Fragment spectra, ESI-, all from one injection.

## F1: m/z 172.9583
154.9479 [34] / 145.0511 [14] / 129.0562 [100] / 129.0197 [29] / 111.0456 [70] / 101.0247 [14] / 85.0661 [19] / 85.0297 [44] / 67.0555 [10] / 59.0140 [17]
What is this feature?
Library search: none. No confident formula. Losses from the precursor: H2O to 154.9479. The spectrum may be mixed. RT 5.2 min. CE 30.

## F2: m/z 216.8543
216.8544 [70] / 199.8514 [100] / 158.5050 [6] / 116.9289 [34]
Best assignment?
Reads as inorganic or metal-containing ion. Estimated probability 0.80. RT 5.2 min. CE 30.

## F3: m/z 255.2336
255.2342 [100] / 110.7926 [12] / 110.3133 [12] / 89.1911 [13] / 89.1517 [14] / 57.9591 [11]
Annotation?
Ion formula probably C16H31O2-. This scan alone may not settle the call. The spectrum may be mixed. RT 5.2 min. CE 30.

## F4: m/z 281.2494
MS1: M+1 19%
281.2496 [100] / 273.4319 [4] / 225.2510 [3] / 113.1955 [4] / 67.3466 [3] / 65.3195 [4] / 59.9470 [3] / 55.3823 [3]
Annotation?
The ion is C18H33O2-. This scan alone may not settle the call. RT 5.3 min. CE 30.

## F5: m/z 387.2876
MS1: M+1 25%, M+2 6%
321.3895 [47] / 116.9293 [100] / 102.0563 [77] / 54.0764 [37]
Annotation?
Ion formula probably C20H39N2O5-. Much of the strong signal is not assigned to this ion. RT 5.3 min. CE 30.

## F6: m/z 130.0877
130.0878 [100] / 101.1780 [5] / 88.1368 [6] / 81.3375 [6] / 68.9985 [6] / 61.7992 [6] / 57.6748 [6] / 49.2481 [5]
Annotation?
The ion is C6H12NO2-. This scan alone may not settle the call. RT 5.3 min. CE 30.

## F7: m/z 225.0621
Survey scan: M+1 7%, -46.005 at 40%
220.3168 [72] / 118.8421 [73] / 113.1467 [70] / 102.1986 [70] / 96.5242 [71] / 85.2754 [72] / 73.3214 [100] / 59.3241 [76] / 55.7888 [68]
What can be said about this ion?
The ion is C7H13O8-. This scan alone may not settle the call. Much of the strong signal is not assigned to this ion. RT 5.3 min. CE 30.

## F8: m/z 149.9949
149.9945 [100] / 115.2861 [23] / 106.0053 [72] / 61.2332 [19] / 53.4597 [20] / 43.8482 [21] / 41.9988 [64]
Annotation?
C5N3O3-; most likely C5HN3O3 as [M-H]-. No structure assigned. RT 5.3 min. CE 30.

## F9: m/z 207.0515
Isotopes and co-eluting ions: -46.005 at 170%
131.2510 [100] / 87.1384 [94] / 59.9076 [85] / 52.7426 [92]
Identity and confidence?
The ion is C7H11O7-. This scan alone may not settle the call. Much of the strong signal is not assigned to this ion. RT 5.3 min. CE 30.

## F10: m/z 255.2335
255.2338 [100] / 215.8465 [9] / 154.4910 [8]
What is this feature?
Ion formula probably C16H31O2-. This scan alone may not settle the call. The spectrum may be mixed. RT 5.3 min. CE 30.

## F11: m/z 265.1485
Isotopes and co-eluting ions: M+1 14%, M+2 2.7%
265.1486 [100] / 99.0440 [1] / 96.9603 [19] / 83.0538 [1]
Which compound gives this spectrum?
C12H25O4S-; most likely C12H26O4S as [M-H]-. No structure assigned. Class: Organic sulfuric acids and derivatives. Estimated probability 0.86. RT 5.3 min. CE 30.
Chance of each structure for C12H26O4S [M-H]-: Dodecyl sulfate, CCCCCCCCCCCCOS(=O)(=O)O 0.30; dodecan-5-yl hydrogen sulfate, CCCCCCCC(CCCC)OS(=O)(=O)O 0.05; dodecan-4-yl hydrogen sulfate, CCCCCCCCC(CCC)OS(=O)(=O)O 0.04; 2-butyloctyl hydrogen sulfate, CCCCCCC(CCCC)COS(=O)(=O)O 0.03; dodecan-6-yl hydrogen sulfate, CCCCCCC(CCCCC)OS(=O)(=O)O 0.03; not listed 0.55
Assigned peaks: m/z 265.1486 C12H25O4S- precursor; m/z 96.9603 HO4S-

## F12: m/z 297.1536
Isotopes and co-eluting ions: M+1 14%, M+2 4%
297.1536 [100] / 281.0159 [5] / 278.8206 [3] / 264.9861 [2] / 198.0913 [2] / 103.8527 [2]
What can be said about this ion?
Ion formula probably C16H25O3S-. This scan alone may not settle the call. RT 5.3 min. CE 30.

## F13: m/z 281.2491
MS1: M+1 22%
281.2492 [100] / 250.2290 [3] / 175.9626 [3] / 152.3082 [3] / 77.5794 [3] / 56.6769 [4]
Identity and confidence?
Ion formula probably C18H33O2-. This scan alone may not settle the call. RT 5.3 min. CE 30.

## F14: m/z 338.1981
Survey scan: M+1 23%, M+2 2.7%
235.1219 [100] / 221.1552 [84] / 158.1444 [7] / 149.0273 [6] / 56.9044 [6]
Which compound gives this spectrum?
Ion formula probably C18H28NO5-. Estimated probability 0.51. RT 5.3 min. CE 30.
Assigned peaks: m/z 235.1219 C13H17NO3-•; m/z 221.1552 C14H21O2-

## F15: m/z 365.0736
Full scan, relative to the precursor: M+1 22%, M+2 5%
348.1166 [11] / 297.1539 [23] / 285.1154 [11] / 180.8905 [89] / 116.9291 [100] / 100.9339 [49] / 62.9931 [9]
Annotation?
Reads as inorganic or metal-containing ion. Estimated probability 0.80. RT 5.3 min. CE 30.

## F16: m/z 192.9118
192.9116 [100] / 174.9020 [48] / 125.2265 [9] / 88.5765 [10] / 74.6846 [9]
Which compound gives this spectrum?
Reads as inorganic or metal-containing ion. This scan alone may not settle the call. Estimated probability 0.78. RT 5.3 min. CE 30.

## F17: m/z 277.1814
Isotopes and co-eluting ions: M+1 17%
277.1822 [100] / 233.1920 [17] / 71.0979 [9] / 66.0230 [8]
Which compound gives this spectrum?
C17H25O3-; most likely C17H26O3 as [M-H]-. No structure assigned. Estimated probability 0.72. RT 5.3 min. CE 30.
Assigned peaks: m/z 277.1822 C17H25O3- precursor; m/z 233.1920 C16H25O- loss of CO2

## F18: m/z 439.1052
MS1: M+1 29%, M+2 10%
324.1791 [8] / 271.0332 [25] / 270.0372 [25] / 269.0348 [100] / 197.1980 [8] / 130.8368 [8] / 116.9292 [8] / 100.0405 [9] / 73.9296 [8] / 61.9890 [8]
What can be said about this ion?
Ion formula probably C23H20ClN2O5-. This scan alone may not settle the call. Estimated probability 0.72. RT 5.4 min. CE 30.
Chance of each structure for C23H20N2O5 [M+Cl]-: bentiromide, O=C(O)c1ccc(NC(=O)C(Cc2ccc(O)cc2)NC(=O)c2ccccc2)cc1 0.13; not listed 0.87
Assigned peaks: m/z 269.0348 C11H10ClN2O4-; m/z 100.0405 C4H6NO2-

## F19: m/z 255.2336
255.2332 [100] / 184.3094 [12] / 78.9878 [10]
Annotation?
Ion formula probably C16H31O2-. This scan alone may not settle the call. The spectrum may be mixed. RT 5.4 min. CE 30.

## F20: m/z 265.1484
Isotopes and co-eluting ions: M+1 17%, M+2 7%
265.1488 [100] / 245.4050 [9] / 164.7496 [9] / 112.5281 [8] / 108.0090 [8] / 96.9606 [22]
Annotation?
The ion is C12H25O4S-. This scan alone may not settle the call. RT 5.4 min. CE 30.

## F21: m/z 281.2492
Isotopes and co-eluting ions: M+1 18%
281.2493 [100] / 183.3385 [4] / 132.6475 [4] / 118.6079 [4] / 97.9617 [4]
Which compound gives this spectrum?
The ion is C18H33O2-. This scan alone may not settle the call. RT 5.4 min. CE 30.

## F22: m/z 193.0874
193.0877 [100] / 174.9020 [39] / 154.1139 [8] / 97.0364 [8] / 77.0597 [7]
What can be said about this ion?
Ion formula probably C11H13O3-. The spectrum may be mixed. RT 5.4 min. CE 30.

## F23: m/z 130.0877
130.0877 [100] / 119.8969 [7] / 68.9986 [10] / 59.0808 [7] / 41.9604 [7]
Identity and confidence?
C6H12NO2-; most likely C6H13NO2 as [M-H]-. No structure assigned. RT 5.4 min. CE 30.

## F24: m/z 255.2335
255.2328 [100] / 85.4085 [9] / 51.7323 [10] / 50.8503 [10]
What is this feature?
Ion formula probably C16H31O2-. This scan alone may not settle the call. The spectrum may be mixed. RT 5.5 min. CE 30.

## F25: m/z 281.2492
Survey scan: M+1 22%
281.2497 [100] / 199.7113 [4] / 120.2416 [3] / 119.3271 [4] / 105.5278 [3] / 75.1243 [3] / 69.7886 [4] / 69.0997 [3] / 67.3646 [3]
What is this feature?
Ion formula probably C18H33O2-. This scan alone may not settle the call. RT 5.5 min. CE 30.

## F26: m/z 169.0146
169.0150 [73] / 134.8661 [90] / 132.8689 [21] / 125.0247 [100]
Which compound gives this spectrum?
Tentatively Gallic acid, O=C(O)c1cc(O)c(O)c(O)c1 (C7H6O5, [M-H]-). RT 5.5 min. CE 30.

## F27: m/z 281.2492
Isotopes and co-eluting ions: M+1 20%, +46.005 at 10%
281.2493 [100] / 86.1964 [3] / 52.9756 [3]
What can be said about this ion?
Ion formula probably C18H33O2-. This scan alone may not settle the call. RT 5.5 min. CE 30.

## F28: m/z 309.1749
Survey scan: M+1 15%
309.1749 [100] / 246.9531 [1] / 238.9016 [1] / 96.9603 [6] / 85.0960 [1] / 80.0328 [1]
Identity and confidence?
Ion formula probably C14H29O5S-. Estimated probability 0.51. RT 5.5 min. CE 30.
Chance of each structure for C14H30O5S [M-H]-: C12-ae1s (tentative), CCCCCCCCCCCCOCCOS(=O)(=O)O 0.15; not listed 0.85
Assigned peaks: m/z 309.1749 C14H29O5S- precursor; m/z 96.9603 HO4S-

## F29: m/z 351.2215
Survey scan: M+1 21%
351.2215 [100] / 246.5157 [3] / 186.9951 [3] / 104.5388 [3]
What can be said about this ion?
Ion formula probably C17H35O5S-. Another ion of the same compound would help confirm this. RT 5.5 min. CE 30.

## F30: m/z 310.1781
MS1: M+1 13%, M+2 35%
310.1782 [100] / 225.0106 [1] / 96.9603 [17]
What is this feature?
[M-H]- of C14H30O5S; a weak lead is C12-ae1s (tentative), CCCCCCCCCCCCOCCOS(=O)(=O)O or something close to it. Class: Organic sulfuric acids and derivatives. What was isolated is the M+1 isotope of that ion. Estimated probability 0.66. RT 5.6 min. CE 30.

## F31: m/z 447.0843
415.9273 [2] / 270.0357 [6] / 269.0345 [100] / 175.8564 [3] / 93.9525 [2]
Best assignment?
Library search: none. Formula candidates: C23H15N2O8- (73% of fragment height); C13H24N2O11PS- (82% of fragment height). The spectrum may be mixed. RT 5.6 min. CE 30.

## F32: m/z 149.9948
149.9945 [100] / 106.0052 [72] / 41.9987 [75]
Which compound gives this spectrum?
C5N3O3-; most likely C5HN3O3 as [M-H]-. No structure assigned. RT 5.6 min. CE 30.

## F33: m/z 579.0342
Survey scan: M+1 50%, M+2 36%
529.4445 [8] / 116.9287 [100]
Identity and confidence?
Reads as inorganic or metal-containing ion. This scan alone may not settle the call. Estimated probability 0.78. RT 5.6 min. CE 30.

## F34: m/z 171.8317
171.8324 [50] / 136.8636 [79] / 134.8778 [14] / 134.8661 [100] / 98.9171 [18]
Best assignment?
Reads as inorganic or metal-containing ion. Estimated probability 0.65. RT 5.6 min. CE 30.

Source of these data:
Sample origin: Staphylococcus xylosus
Acquired on: Thermo Orbitrap Exploris 120
Group: psychrophile
Strain: isolate E63
Material: sterilized milk culture
Treatment: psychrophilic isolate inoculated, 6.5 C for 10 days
Method: negative ion mode
Sample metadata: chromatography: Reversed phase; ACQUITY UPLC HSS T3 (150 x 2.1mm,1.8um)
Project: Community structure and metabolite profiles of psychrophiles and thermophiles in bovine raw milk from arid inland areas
